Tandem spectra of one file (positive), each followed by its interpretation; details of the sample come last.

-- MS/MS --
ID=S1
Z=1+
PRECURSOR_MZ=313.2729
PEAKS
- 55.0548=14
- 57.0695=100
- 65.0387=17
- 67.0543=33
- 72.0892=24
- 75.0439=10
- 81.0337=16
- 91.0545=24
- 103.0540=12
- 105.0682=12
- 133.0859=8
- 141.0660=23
Ion formula probably C19H37O3+. RT 546 s.
Annotated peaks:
- 55.0548 C4H7+
- 57.0695 C4H9+
- 65.0387 C5H5+
- 67.0543 C5H7+
- 75.0439 C3H7O2+
- 81.0337 C5H5O+
- 91.0545 C7H7+
- 103.0540 C8H7+

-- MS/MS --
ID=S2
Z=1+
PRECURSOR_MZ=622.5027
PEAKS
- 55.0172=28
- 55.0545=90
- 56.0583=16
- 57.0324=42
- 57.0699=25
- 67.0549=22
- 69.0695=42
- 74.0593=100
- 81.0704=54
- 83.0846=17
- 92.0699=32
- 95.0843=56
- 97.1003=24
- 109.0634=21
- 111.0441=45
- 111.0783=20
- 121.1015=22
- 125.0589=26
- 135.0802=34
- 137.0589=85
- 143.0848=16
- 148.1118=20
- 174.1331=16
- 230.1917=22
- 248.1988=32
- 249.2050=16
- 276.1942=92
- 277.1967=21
Ion formula probably C37H68NO6+. RT 546 s.
Annotated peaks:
- 55.0172 C3H3O+
- 55.0545 C4H7+
- 57.0324 C3H5O+
- 57.0699 C4H9+
- 69.0695 C5H9+
- 81.0704 C6H9+
- 83.0846 C6H11+
- 95.0843 C7H11+
- 97.1003 C7H13+
- 109.0634 C7H9O+
- 111.0441 C6H7O2+
- 121.1015 C9H13+
- 125.0589 C7H9O2+
- 135.0802 C9H11O+
- 137.0589 C8H9O2+
- 143.0848 C11H11+
- 248.1988 C16H26NO+
- 276.1942 C17H26NO2+

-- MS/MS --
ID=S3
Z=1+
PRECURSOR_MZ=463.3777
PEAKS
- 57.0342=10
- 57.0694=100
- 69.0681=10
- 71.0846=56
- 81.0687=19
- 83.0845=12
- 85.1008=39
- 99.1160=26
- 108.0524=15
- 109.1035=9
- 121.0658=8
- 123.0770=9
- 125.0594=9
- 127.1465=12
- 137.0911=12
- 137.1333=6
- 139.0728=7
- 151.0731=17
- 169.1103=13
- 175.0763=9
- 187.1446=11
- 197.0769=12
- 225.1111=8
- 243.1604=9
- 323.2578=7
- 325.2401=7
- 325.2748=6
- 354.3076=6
Ion formula probably C29H51O4+. RT 547 s.
Annotated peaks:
- 57.0342 C3H5O+
- 57.0694 C4H9+
- 71.0846 C5H11+
- 81.0687 C6H9+
- 83.0845 C6H11+
- 85.1008 C6H13+
- 99.1160 C7H15+
- 125.0594 C7H9O2+
- 127.1465 C9H19+
- 225.1111 C12H17O4+
- 323.2578 C20H35O3+

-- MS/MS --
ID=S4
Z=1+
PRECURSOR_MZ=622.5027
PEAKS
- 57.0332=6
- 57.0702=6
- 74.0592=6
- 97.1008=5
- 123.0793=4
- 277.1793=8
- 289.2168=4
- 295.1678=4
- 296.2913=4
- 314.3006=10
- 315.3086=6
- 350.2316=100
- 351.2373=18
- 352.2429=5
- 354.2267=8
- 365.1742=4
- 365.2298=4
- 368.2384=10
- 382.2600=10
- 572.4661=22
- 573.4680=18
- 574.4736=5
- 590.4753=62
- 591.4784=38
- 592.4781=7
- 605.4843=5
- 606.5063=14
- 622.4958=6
Ion formula probably C37H68NO6+. RT 548 s.
Annotated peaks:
- 57.0332 C3H5O+
- 57.0702 C4H9+
- 74.0592 C3H8NO+
- 97.1008 C7H13+
- 277.1793 C17H25O3+
- 295.1678 C20H23O2+
- 350.2316 C20H32NO4+
- 354.2267 C19H32NO5+
- 572.4661 C36H62NO4+
- 590.4753 C36H64NO5+
- 622.4958 precursor

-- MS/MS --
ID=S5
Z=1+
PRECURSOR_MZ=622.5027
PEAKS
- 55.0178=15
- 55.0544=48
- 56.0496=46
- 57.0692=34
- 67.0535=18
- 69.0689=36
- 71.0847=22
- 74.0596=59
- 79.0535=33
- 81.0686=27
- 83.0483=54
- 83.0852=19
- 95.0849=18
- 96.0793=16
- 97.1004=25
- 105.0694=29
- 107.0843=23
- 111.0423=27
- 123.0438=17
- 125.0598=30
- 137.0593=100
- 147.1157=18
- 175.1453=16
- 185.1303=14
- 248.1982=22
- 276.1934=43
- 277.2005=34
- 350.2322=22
Ion formula probably C37H68NO6+. A better scan would help confirm this. RT 548 s.
Annotated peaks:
- 55.0178 C3H3O+
- 55.0544 C4H7+
- 57.0692 C4H9+
- 67.0535 C5H7+
- 69.0689 C5H9+
- 71.0847 C5H11+
- 79.0535 C6H7+
- 81.0686 C6H9+
- 83.0483 C5H7O+
- 83.0852 C6H11+
- 95.0849 C7H11+
- 97.1004 C7H13+
- 105.0694 C8H9+
- 107.0843 C8H11+
- 123.0438 C7H7O2+
- 125.0598 C7H9O2+
- 137.0593 C8H9O2+
- 147.1157 C11H15+
- 276.1934 C17H26NO2+
- 277.2005 C14H29O5+
- 350.2322 C20H32NO4+

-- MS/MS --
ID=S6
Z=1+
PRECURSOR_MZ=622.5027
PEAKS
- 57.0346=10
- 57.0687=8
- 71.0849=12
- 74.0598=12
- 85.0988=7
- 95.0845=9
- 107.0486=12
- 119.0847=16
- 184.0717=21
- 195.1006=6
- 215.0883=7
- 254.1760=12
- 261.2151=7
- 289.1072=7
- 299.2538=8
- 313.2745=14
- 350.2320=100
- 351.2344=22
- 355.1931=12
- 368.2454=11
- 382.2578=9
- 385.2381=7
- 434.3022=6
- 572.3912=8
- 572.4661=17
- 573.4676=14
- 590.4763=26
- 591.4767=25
Ion formula probably C37H68NO6+. A better scan would help confirm this. RT 549 s.
Annotated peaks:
- 57.0687 C4H9+
- 71.0849 C5H11+
- 95.0845 C7H11+
- 107.0486 C7H7O+
- 119.0847 C9H11+
- 195.1006 C11H15O3+
- 313.2745 C22H35N+•
- 350.2320 C20H32NO4+
- 382.2578 C21H36NO5+
- 572.4661 C36H62NO4+
- 590.4763 C36H64NO5+

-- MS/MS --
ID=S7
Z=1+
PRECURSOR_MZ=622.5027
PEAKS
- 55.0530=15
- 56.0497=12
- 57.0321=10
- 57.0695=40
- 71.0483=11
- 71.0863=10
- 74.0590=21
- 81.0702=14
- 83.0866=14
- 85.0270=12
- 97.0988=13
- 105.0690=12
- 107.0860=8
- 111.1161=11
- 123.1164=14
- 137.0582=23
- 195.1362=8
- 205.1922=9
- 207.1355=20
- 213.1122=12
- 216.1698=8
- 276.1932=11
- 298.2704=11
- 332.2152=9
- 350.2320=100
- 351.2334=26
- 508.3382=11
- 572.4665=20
Ion formula probably C37H68NO6+. A better scan would help confirm this. RT 549 s.
Annotated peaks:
- 55.0530 C4H7+
- 57.0695 C4H9+
- 71.0483 C4H7O+
- 81.0702 C6H9+
- 105.0690 C8H9+
- 107.0860 C8H11+
- 111.1161 C8H15+
- 123.1164 C9H15+
- 137.0582 C8H9O2+
- 195.1362 C12H19O2+
- 213.1122 C11H17O4+
- 276.1932 C17H26NO2+
- 350.2320 C20H32NO4+
- 572.4665 C36H62NO4+

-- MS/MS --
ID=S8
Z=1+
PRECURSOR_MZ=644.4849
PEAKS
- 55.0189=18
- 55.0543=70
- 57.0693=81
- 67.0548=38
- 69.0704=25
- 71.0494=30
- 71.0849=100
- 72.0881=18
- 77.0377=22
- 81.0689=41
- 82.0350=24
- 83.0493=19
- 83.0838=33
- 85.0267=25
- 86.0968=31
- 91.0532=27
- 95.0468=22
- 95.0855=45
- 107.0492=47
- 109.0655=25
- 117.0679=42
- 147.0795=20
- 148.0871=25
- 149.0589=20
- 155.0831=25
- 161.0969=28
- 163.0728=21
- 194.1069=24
Ion formula probably C37H67NNaO6+. This ion alone may not settle the call. RT 550 s.
Annotated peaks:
- 55.0543 C4H7+
- 57.0693 C4H9+
- 67.0548 C5H7+
- 69.0704 C5H9+
- 71.0494 C4H7O+
- 71.0849 C5H11+
- 77.0377 C6H5+
- 81.0689 C6H9+
- 83.0493 C5H7O+
- 86.0968 C5H12N+
- 91.0532 C7H7+
- 95.0468 C4H8NaO+
- 95.0855 C7H11+
- 107.0492 C7H7O+
- 147.0795 C10H11O+
- 148.0871 C10H12O+•
- 149.0589 C9H9O2+
- 163.0728 C8H12NaO2+

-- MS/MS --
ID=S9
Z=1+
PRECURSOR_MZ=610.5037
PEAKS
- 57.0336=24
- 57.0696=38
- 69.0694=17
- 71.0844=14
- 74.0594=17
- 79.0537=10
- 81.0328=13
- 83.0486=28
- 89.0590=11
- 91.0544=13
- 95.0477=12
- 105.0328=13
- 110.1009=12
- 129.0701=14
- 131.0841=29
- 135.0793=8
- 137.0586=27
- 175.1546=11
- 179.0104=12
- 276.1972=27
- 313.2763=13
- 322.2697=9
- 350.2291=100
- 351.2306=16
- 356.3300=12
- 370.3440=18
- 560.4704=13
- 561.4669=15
Low-mass fragments fit 131.0841 C10H11+, 129.0701 C10H9+, 91.0544 C7H7+, 89.0590 C4H9O2+, 79.0537 C6H7+, 74.0594 C3H8NO+, 71.0844 C5H11+, 69.0694 C5H9+, 57.0696 C4H9+, 57.0336 C3H5O+. No formula scored well. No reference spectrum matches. RT 550 s.

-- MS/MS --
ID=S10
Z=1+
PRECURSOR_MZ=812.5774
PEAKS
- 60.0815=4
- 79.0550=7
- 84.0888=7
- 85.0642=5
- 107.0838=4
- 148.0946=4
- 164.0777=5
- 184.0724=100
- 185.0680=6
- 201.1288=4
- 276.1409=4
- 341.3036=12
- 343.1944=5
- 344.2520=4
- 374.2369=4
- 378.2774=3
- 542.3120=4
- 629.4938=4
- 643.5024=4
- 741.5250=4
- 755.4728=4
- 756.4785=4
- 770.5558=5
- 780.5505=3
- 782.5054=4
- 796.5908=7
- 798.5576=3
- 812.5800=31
Ion formula probably C45H83NO9P+. RT 551 s.
Annotated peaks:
- 85.0642 C5H9O+
- 341.3036 C21H41O3+
- 812.5800 precursor

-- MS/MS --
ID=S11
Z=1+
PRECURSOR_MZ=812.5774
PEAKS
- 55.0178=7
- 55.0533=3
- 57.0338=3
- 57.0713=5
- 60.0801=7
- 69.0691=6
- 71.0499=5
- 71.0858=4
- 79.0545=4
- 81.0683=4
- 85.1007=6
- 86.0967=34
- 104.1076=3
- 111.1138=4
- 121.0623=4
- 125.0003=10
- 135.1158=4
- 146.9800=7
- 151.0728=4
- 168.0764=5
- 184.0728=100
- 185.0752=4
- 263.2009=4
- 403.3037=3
Ion formula probably C45H83NO9P+. RT 551 s.
Annotated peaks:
- 55.0178 C3H3O+
- 60.0801 C3H10N+
- 69.0691 C5H9+
- 71.0858 C5H11+
- 85.1007 C6H13+
- 86.0967 C5H12N+

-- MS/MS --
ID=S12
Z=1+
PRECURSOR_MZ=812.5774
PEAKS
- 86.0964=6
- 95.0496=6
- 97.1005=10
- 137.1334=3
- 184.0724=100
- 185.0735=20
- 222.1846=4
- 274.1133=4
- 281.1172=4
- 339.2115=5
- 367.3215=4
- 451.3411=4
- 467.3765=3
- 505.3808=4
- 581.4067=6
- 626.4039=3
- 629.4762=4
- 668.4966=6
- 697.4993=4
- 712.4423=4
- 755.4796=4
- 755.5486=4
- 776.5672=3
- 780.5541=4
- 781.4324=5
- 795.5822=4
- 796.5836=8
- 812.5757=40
Ion formula probably C45H83NO9P+. RT 551 s.
Annotated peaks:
- 86.0964 C5H12N+
- 95.0496 C6H7O+
- 97.1005 C7H13+
- 222.1846 C14H24NO+
- 281.1172 C18H17O3+
- 451.3411 C27H47O5+
- 668.4966 C38H71NO6P+
- 812.5757 precursor

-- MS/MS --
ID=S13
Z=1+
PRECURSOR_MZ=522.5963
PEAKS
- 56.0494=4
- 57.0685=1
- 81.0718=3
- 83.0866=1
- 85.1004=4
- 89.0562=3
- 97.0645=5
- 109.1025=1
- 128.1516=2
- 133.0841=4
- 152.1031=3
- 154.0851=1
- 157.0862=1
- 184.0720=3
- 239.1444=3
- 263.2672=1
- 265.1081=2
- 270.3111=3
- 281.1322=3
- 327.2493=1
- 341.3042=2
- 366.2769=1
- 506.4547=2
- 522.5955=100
Low-mass fragments fit 97.0645 C6H9O+, 85.1004 C6H13+, 56.0494 C3H6N+. No formula scored well. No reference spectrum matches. RT 553 s.

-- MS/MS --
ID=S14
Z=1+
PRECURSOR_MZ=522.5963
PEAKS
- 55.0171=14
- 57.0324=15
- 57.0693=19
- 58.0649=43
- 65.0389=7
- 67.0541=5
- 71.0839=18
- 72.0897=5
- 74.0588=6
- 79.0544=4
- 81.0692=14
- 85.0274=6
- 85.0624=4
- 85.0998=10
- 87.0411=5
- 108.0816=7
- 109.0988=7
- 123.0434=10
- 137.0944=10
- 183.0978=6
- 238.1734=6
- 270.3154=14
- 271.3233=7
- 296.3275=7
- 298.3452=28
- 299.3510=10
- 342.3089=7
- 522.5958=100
Ion formula C36H76N+; adduct and structure open. RT 554 s.

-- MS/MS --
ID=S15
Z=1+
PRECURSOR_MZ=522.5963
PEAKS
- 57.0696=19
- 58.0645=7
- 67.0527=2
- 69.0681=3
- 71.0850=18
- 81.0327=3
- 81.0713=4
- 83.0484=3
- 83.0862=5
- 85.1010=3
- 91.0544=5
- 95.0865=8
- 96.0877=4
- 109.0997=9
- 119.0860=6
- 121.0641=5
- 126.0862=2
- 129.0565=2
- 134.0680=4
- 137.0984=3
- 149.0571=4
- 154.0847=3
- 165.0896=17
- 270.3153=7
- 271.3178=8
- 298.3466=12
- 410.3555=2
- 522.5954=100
Ion formula probably C36H76N+. RT 555 s.

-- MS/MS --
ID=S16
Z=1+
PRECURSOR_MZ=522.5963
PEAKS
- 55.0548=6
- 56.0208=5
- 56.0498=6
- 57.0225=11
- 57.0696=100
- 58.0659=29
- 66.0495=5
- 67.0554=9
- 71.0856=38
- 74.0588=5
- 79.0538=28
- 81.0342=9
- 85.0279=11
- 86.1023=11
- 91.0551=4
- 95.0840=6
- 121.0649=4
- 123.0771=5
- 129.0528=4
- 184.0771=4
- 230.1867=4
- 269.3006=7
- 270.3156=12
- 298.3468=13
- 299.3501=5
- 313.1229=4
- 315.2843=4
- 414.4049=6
[M+H]+ of C36H75N; a weak lead is N,N-Didodecyl-1-dodecanamine, CCCCCCCCCCCCN(CCCCCCCCCCCC)CCCCCCCCCCCC or something close to it. RT 555 s.
Chance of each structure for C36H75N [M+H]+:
- N,N-Didodecyl-1-dodecanamine, CCCCCCCCCCCCN(CCCCCCCCCCCC)CCCCCCCCCCCC, p=0.57
- N,N-dimethyltetratriacontan-1-amine, CCCCCCCCCCCCCCCCCCCCCCCCCCCCCCCCCCN(C)C, p=0.09
- other, p=0.34
Annotated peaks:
- 55.0548 C4H7+
- 57.0696 C4H9+
- 71.0856 C5H11+
- 270.3156 C18H40N+
- 298.3468 C20H44N+

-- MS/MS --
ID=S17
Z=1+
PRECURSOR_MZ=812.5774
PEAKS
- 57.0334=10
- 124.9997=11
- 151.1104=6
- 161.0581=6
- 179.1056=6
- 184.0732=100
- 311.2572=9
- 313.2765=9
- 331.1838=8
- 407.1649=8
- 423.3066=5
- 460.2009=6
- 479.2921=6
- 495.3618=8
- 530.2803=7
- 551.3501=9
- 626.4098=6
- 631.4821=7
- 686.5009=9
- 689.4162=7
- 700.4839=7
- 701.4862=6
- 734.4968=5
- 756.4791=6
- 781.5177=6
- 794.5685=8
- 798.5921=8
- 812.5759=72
Likely formula C45H82NO9P ([M+H]+, ion C45H83NO9P+). RT 555 s.
Annotated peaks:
- 57.0334 C3H5O+
- 124.9997 C2H6O4P+
- 151.1104 C10H15O+
- 161.0581 C10H9O2+
- 179.1056 C11H15O2+
- 311.2572 C19H35O3+
- 423.3066 C25H43O5+
- 479.2921 C27H44O5P+
- 551.3501 C31H52O6P+
- 631.4821 C39H68O4P+
- 700.4839 C38H71NO8P+
- 701.4862 C42H70O6P+
- 794.5685 C45H81NO8P+
- 812.5759 precursor

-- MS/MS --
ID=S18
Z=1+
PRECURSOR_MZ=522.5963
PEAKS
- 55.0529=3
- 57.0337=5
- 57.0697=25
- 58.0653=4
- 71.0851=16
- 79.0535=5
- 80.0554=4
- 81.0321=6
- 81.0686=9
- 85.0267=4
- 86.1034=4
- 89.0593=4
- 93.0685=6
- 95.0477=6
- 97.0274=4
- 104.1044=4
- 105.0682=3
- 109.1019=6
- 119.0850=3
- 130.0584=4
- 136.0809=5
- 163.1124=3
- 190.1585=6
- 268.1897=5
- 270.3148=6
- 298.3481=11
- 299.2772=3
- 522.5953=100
[M+H]+ of C36H75N; a weak lead is N,N-Didodecyl-1-dodecanamine, CCCCCCCCCCCCN(CCCCCCCCCCCC)CCCCCCCCCCCC or something close to it. RT 556 s.

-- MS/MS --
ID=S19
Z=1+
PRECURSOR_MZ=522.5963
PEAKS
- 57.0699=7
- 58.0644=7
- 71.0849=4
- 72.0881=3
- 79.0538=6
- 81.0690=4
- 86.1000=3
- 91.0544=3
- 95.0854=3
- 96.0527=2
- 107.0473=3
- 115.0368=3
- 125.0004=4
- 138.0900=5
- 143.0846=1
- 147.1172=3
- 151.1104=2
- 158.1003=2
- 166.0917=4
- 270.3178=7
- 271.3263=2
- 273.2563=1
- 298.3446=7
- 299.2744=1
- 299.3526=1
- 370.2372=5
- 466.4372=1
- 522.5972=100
Ion formula probably C36H76N+. RT 558 s.

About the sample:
Sample origin: Tunicata
Mass spectrometer: 6545 Q-TOF LC/MS
Preparation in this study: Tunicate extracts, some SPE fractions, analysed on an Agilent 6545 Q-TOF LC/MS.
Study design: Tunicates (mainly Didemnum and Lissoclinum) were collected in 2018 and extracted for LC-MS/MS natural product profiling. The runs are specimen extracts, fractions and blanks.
Method: Agilent 6545 Q-TOF LC/MS
Material: tunicate
Data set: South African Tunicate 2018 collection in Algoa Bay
